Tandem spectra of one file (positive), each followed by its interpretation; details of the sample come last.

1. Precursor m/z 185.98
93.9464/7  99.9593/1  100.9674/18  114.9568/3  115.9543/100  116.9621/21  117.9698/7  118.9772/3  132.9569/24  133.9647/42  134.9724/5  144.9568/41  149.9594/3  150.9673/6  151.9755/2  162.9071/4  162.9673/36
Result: Reads as inorganic or metal-containing ion. Retention 0.2 min.

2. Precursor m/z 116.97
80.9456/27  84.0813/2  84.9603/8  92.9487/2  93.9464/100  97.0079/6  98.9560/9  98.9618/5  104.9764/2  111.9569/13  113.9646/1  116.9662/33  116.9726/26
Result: Reads as inorganic or metal-containing ion. Retention 0.2 min.

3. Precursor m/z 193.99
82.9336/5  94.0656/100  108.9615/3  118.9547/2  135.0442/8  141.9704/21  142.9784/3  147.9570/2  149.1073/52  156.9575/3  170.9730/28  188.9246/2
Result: No confident formula. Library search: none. Retention 0.2 min.

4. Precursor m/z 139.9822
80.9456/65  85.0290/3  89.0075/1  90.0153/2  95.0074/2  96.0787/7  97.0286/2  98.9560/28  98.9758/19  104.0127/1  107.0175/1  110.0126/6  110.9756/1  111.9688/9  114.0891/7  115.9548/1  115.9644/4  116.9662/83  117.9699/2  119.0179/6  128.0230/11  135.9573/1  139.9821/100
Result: Reads as inorganic or metal-containing ion. Retention 0.2 min.

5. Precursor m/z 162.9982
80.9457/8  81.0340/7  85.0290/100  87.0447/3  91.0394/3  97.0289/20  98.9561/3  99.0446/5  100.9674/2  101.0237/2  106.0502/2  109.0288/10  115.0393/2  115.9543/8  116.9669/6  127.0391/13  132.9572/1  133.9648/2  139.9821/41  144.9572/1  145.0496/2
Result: Reads as inorganic or metal-containing ion. A better scan would help confirm this. Retention 0.3 min.

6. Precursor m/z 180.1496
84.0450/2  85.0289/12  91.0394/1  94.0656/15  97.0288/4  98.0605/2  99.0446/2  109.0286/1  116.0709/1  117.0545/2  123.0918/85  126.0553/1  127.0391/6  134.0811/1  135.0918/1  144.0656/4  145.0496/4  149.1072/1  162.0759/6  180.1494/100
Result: Small ions: 123.0918 C7H11N2+, 94.0656 C6H8N+. No confident formula. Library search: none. Retention 0.3 min.

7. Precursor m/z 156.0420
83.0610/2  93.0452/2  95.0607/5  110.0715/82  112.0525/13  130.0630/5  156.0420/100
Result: No confident formula. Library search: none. Retention 0.3 min.

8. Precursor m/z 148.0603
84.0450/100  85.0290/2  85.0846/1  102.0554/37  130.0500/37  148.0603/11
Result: Small ions: 130.0500 C5H8NO3+, 102.0554 C4H8NO2+, 84.0450 C4H6NO+. Often a marker: 84.0450 (glutamate or glutamine fragment); isomers are possible. No confident formula. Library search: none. Retention 0.3 min.

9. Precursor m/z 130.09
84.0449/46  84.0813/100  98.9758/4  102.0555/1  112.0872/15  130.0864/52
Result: No confident formula. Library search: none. Retention 0.3 min.

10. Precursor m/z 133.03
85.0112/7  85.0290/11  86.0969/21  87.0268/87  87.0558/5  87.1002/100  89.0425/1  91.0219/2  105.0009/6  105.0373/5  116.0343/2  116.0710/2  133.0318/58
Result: No confident formula. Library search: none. Retention 0.3 min.

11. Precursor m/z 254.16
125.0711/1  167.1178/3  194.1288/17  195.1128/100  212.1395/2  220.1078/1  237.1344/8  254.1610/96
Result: No confident formula. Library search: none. Retention 0.3 min.

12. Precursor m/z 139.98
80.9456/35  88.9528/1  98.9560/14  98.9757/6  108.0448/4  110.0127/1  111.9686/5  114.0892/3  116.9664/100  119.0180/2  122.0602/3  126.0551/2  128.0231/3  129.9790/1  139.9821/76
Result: Reads as inorganic or metal-containing ion. Retention 0.3 min.

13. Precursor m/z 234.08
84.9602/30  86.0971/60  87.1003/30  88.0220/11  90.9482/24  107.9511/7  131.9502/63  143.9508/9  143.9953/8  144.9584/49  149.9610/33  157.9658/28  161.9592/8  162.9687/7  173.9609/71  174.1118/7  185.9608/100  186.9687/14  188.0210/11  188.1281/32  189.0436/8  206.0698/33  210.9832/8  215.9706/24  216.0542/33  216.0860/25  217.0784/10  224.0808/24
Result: Small ions: 86.0971 C5H12N+. Often a marker: 86.0971 (leucine or isoleucine immonium); isomers are possible. No confident formula. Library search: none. Retention 0.4 min.

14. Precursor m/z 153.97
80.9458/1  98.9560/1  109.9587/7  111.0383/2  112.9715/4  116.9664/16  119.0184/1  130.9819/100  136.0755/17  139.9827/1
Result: Reads as inorganic or metal-containing ion. Retention 0.4 min.

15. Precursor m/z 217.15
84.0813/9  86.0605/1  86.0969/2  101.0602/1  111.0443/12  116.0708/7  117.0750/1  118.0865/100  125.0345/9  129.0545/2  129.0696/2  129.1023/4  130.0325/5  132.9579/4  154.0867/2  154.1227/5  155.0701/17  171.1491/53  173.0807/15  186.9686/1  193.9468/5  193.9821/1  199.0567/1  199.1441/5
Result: Small ions: 84.0813 C5H10N+. No confident formula. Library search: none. Retention 0.4 min.

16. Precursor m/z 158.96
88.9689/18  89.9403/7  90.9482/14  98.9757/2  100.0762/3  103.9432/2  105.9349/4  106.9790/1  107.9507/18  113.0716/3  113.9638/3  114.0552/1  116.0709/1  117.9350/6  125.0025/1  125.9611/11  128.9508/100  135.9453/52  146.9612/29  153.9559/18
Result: Reads as inorganic or metal-containing ion. Retention 0.4 min.

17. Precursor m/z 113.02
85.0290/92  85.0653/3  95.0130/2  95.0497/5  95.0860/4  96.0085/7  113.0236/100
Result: No confident formula. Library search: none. Retention 0.4 min.

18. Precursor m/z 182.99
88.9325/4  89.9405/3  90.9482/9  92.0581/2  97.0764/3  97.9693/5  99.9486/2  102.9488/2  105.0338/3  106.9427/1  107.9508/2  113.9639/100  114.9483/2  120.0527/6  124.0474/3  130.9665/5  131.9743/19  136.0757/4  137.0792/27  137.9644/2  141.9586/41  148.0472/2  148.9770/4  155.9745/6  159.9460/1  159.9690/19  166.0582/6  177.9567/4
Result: Reads as inorganic or metal-containing ion. Retention 0.4 min.

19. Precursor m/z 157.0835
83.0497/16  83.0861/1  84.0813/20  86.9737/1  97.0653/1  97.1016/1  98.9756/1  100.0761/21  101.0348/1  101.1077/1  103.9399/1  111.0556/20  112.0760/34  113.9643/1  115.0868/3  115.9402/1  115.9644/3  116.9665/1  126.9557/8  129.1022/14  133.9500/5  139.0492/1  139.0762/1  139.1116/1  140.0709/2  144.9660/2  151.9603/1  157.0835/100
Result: Small ions: 115.0868 C5H11N2O+, 111.0556 C5H7N2O+, 100.0761 C5H10NO+, 84.0813 C5H10N+, 83.0497 C5H7O+. Often a marker: 84.0813 (lysine or pipecolate immonium); isomers are possible. No confident formula. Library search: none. Retention 0.4 min.

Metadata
MS platform: Q Exactive
Preparation in this study: Grown on ISP2 agar 6 days; extracted with butanol or methanol; Q Exactive LC-MS/MS.
Strain: J1074
Run type: medium control
Time: 6 days
Medium: ISP2 agar
Dataset: Streptomyces albus J1074
